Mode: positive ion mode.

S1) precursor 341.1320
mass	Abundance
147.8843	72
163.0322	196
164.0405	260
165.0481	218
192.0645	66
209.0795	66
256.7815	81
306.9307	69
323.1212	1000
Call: Ion formula probably C19H21N2O2S+. Retention time: 125 s.
Peaks:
  m/z 163.0322 C8H7N2S+
  m/z 164.0405 C8H8N2S+•
  m/z 165.0481 C8H9N2S+
  m/z 323.1212 C19H19N2OS+ (loss of H2O)

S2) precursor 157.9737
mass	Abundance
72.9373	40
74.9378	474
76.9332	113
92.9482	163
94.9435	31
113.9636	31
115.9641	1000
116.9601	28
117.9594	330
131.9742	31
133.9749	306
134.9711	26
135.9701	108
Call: Reads as inorganic or metal-containing ion. Retention time: 368 s.

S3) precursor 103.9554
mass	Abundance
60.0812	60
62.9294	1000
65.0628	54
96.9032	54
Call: Reads as inorganic or metal-containing ion. Retention time: 783 s.

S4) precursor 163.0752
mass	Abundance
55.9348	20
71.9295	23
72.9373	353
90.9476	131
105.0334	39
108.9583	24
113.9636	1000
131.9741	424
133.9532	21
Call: The ion is C10H11O2+. Much of the strong signal is not assigned to this ion. Retention time: 855 s.

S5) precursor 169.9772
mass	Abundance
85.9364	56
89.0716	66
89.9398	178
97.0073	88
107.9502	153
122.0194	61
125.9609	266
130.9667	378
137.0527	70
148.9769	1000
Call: Reads as inorganic or metal-containing ion. Retention time: 948 s.

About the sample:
Instrument: Q Exactive
Study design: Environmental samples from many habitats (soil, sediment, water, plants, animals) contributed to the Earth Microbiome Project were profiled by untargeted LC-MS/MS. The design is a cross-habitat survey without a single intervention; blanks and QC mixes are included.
Run type: blank
Method: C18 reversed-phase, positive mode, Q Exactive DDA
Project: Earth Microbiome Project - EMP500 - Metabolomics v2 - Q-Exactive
